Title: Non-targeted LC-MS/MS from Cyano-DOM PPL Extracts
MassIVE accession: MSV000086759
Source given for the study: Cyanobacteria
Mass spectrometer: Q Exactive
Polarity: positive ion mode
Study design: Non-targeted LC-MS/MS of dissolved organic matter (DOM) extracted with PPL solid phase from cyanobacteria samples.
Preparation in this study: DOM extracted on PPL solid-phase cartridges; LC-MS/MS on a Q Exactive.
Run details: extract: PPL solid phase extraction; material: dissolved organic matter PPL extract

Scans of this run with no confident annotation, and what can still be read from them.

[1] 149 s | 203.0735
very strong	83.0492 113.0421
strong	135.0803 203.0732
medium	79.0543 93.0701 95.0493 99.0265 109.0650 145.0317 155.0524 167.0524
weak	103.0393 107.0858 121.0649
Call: Formula candidates: C9H15O3S+ (score 0.84, explains 97%). Under C9H15O3S+: assigned ions: 167.0524 C9H11OS+, 155.0524 C8H11OS+, 145.0317 C6H9O2S+, 135.0803 C9H11O+, 121.0649 C8H9O+, 113.0421 C6H9S+, 109.0650 C7H9O+, 107.0858 C8H11+, 103.0393 C4H7O3+, 99.0265 C5H7S+, 95.0493 C6H7O+, 93.0701 C7H9+, 83.0492 C5H7O+, 79.0543 C6H7+.

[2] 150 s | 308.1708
very strong	101.0236 [C4H5O3+] 159.0651 [C7H11O4+]
strong	308.1705 [precursor]
medium	141.0545 [C7H9O3+] 150.1125 [C6H16NO3+]
weak	181.0970 250.1549
Call: Best ion formula, uncertain: C13H26NO7+. (p = 0.85)

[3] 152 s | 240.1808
very strong	195.1225 [C8H19O5+ (loss of C2H7N)]
strong	89.0599 [C4H9O2+] 133.0859
medium	103.0393 [C4H7O3+]
weak	107.0705 [C4H11O3+ from *OCCOCCO] 177.1121 [C8H17O4+ (loss of C2H9NO)] 199.1485
Call: Likely 3,6,9,12-Tetraoxatetradecan-1-ol, CCOCCOCCOCCOCCO (C10H22O5, [M+NH4]+). Class: Organooxygen compounds. (p = 0.71).
Candidates for C10H22O5 [M+NH4]+, with the chance of each: 71% 3,6,9,12-Tetraoxatetradecan-1-ol, CCOCCOCCOCCOCCO | 29% other

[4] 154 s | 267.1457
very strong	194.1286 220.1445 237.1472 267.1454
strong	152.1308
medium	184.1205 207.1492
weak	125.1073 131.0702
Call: Formula candidates: C12H19N4O3+ (score 0.52, explains 95%). Top candidate: [M+H]+ of C12H18N4O3. Under C12H19N4O3+: main product ions: 194.1286 C10H16N3O+, 131.0702 C6H11O3+, 125.1073 C7H13N2+.

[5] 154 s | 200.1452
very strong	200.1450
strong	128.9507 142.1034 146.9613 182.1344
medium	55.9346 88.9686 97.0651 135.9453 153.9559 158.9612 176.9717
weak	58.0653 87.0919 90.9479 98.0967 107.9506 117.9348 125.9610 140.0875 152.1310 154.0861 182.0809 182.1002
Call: Precursor loses H2O to 182.1344. Fragments with one fitting formula: 98.0967 C6H12N+, 58.0653 C3H8N+.

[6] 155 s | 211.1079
very strong	211.1078 [precursor]
medium	71.0492 [C4H7O+] 99.0444 [C5H7O2+] 121.0762 [C7H9N2+ (loss of C3H6O3)] 151.0866 [C8H11N2O+ (loss of C2H4O2)]
weak	86.0602 [C4H8NO+] 96.0445 [C5H6NO+] 97.0401 [C4H5N2O+] 99.0552 [C4H7N2O+] 107.0607 [C6H7N2+] 108.0447 [C6H6NO+] 111.0554 [C5H7N2O+] 113.0712 [C5H9N2O+ (loss of C5H6O2)] 116.0708 [C5H10NO2+ (loss of C5H5NO)] 117.0744 121.0320 122.0356 124.0632 125.0710 [C6H9N2O+ (loss of C4H6O2)] 128.9508 136.0394 [C7H6NO2+ (loss of C3H9NO)] 141.0659 [C6H9N2O2+ (loss of C4H6O)] 141.1022 [C7H13N2O+ (loss of C3H2O2)] 146.9615 165.0662 [C8H9N2O2+ (loss of C2H6O)] 167.0818 [C8H11N2O2+ (loss of C2H4O)] 193.0981 [C10H13N2O2+ (loss of H2O)] 194.1049 [C10H14N2O2+•]
Call: Likely formula C10H14N2O3 ([M+H]+, ion C10H15N2O3+). (p = 0.83)

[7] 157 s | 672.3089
very strong	184.0967 [C9H14NO3+]
strong	142.0864 [C7H12NO2+]
medium	110.0603 [C6H8NO+] 124.0758 [C7H10NO+] 125.0597 [C7H9O2+] 216.1232 [C10H18NO4+] 362.1812 [C16H28NO8+]
Call: Likely formula C28H49NO17 ([M+H]+, ion C28H50NO17+). (p = 0.87)

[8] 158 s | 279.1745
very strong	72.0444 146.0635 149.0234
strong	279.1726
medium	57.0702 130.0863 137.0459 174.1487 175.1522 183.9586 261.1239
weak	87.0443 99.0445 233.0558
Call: Fragments with one fitting formula: 72.0444 C3H6NO+, 57.0702 C4H9+. Formula candidates: C12H27N2O3S+ (score 0.28, explains 76%).

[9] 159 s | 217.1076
very strong	111.0443 [C6H7O2+] 155.0702 [C8H11O3+ (loss of C2H6O2)] 173.0808 [C8H13O4+ (loss of C2H4O)] 217.1075 [precursor]
medium	55.0537 [C4H7+] 83.0492 [C5H7O+] 89.0598 [C4H9O2+] 97.0651 [C6H9O+] 101.0601 [C5H9O2+] 111.0807 [C7H11O+] 113.0599 [C6H9O2+] 129.0546 [C6H9O3+ (loss of C4H8O2)] 139.0752 [C8H11O2+ (loss of C2H6O3)] 153.0907 [C9H13O2+ (loss of CH2O2 + H2O)] 159.1211 199.0967 [C10H15O4+ (loss of H2O)]
weak	95.0495 [C6H7O+] 127.0755 [C7H11O2+ (loss of C3H6O3)] 158.1174 181.0858 [C10H13O3+ (loss of 2 H2O)] 199.0791
Call: [M+H]+ of C10H16O5; a weak lead is Lactone G (AA-DEG), O=C1CCCCC(=O)OCCOCCO1 or something close to it. (p = 0.60).
Candidates for C10H16O5 [M+H]+, with the chance of each: 30% Lactone G (AA-DEG), O=C1CCCCC(=O)OCCOCCO1 | 70% other

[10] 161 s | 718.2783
very strong	138.0549 [C7H8NO2+] 204.0867 [C8H14NO5+]
strong	126.0550 [C6H8NO2+] 168.0655 [C8H10NO3+] 186.0760 [C8H12NO4+] 276.1079 [C11H18NO7+]
medium	144.0656 [C6H10NO3+] 222.0974 [C8H16NO6+] 479.1866
Call: Likely formula C28H47NO20 ([M+H]+, ion C28H48NO20+). (p = 0.89)

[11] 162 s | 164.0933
very strong	164.0932 [precursor]
weak	91.0550 100.0245 118.0651 121.0509 [C5H5N4+ (loss of C2H5N)] 122.0599 [C5H6N4+•] 136.0754 [C6H8N4+•] 136.0844 140.9727 146.0594 [C7H6N4+•]
Call: Tentatively 6-dimethylaminopurine, CN(C)c1ncnc2nc[nH]c12 (C7H9N5, [M+H]+). (p = 0.69).
Candidates for C7H9N5 [M+H]+, with the chance of each: 69% 6-dimethylaminopurine, CN(C)c1ncnc2nc[nH]c12 | 4% 7-ethylidene-3-methyl-2H-triazolo[4,5-d]pyrimidine, CC=c1ncnc2c1=NNN2C | 27% other

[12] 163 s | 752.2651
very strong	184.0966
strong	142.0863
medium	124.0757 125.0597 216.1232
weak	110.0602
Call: Formula candidates: C31H46NO20+ (score 0.12, explains 100%).

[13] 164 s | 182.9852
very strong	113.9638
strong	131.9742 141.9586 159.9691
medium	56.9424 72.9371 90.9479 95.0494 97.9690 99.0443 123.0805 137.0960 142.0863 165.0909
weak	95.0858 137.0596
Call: Reads as inorganic or metal-containing ion. (p = 0.80)

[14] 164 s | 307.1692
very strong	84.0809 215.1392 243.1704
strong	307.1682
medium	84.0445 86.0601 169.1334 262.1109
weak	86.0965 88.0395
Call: Formula candidates: C13H27N2O4S+ (score 0.72, explains 95%). Top candidate: [M+H]+ of C13H26N2O4S. Under C13H27N2O4S+: fragment formulas: 262.1109 C11H20NO4S+, 243.1704 C12H23N2O3+, 215.1392 C10H19N2O3+, 169.1334 C9H17N2O+, 88.0395 C3H6NO2+, 86.0965 C5H12N+, 86.0601 C4H8NO+, 84.0809 C5H10N+, 84.0445 C4H6NO+.

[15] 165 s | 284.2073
very strong	239.1491 [C10H23O6+ (loss of C2H7N)]
strong	89.0599 [C4H9O2+] 133.0859 [C6H13O3+]
medium	100.0760 103.0393 [C4H7O3+] 177.1120 284.2099 [precursor]
weak	139.1228 151.0968 [C6H15O4+]
Call: Tentatively 3,6,9,12,15-Pentaoxaheptadecan-1-ol, CCOCCOCCOCCOCCOCCO (C12H26O6, [M+NH4]+). (p = 0.52).
Candidates for C12H26O6 [M+NH4]+, with the chance of each: 52% 3,6,9,12,15-Pentaoxaheptadecan-1-ol, CCOCCOCCOCCOCCOCCO | 48% other

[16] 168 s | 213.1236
very strong	111.0443 [C6H7O2+] 213.1248 [precursor]
strong	133.0648 [C9H9O+ (loss of CH8N2O2)] 153.0547 [C8H9O3+ (loss of C2H8N2)] 195.1151
medium	71.0605 [C3H7N2+] 83.0494 [C5H7O+] 93.0702 [C7H9+] 95.0856 [C7H11+] 97.0651 [C6H9O+] 99.0445 [C5H7O2+] 100.0761 [C5H10NO+] 103.0392 [C4H7O3+] 105.0702 [C8H9+] 107.0858 [C8H11+] 109.0650 [C7H9O+] 111.0807 [C7H11O+] 123.0805 [C8H11O+ (loss of C2H6N2O2)] 125.0598 [C7H9O2+ (loss of C3H8N2O)] 135.0441 [C8H7O2+ (loss of C2H10N2O)] 135.0803 [C9H11O+ (loss of CH6N2O2)] 149.0968 153.0910 [C9H13O2+ (loss of CH4N2O)] 154.0862 [C8H12NO2+ (loss of C2H5NO)] 167.0699 [C9H11O3+ (loss of CH6N2)] 177.0545 177.0904 195.0658
Call: Best ion formula, uncertain: C10H17N2O3+. (p = 0.65)

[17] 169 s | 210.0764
very strong	192.1016 210.0761 [precursor]
strong	182.0811 [C9H12NO3+ (loss of CO)] 192.0652 [C10H10NO3+ (loss of H2O)]
medium	59.0494 [C3H7O+] 87.0442 [C4H7O2+] 89.0599 [C4H9O2+] 90.0633 122.0602 [C7H8NO+ (loss of C3H4O3)] 136.0757 [C8H10NO+ (loss of C2H2O3)] 138.0911 [C8H12NO+ (loss of C2O3)] 140.0704 [C7H10NO2+ (loss of C3H2O2)] 150.0550 [C8H8NO2+ (loss of C2H4O2)] 151.0756 [C9H11O2+ (loss of CHNO2)] 154.0862 [C8H12NO2+ (loss of C2O2)] 164.0705 [C9H10NO2+ (loss of CH2O2)] 164.1067 168.0650 [C8H10NO3+ (loss of C2H2O)]
weak	60.0525 98.0601 [C5H8NO+] 109.0647 [C7H9O+] 110.0604 [C6H8NO+] 116.0707 134.0891 140.1066 150.0913 165.0542 [C9H9O3+ (loss of CH3NO)] 166.0865 [C9H12NO2+ (loss of CO2)]
Call: The ion is C10H12NO4+. (p = 0.99)

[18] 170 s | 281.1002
very strong	72.0444 [C3H6NO+] 136.0617 [C5H6N5+] 148.0592 162.0412 [C6H4N5O+]
strong	192.1496 234.1603 249.0955 281.1010 [precursor]
medium	58.0652 [C3H8N+] 87.0444 [C4H7O2+] 95.0495 [C6H7O+] 97.0652 [C6H9O+] 99.0440 [C5H7O2+] 109.0652 120.0656 [C4H10NO3+] 123.0801 126.0913 [C7H12NO+] 140.0702 [C7H10NO2+] 146.0632 147.0657 154.0863 159.0805 160.0834 175.1119 183.1497 263.1039 263.1425
weak	199.1119
Call: Likely formula C10H12N6O4 ([M+H]+, ion C10H13N6O4+). (p = 0.74).
Candidates for C10H12N6O4 [M+H]+, with the chance of each: 43% 3-hydroxy-2-(7H-purin-6-ylcarbamoylamino)butanoic acid, CC(O)C(NC(=O)Nc1ncnc2nc[nH]c12)C(=O)O | 57% other

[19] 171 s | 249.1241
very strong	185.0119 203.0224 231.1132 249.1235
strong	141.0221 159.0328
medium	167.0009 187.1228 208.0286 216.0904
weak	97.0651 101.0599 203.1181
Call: Best ion formula, uncertain: C13H17N2O3+.
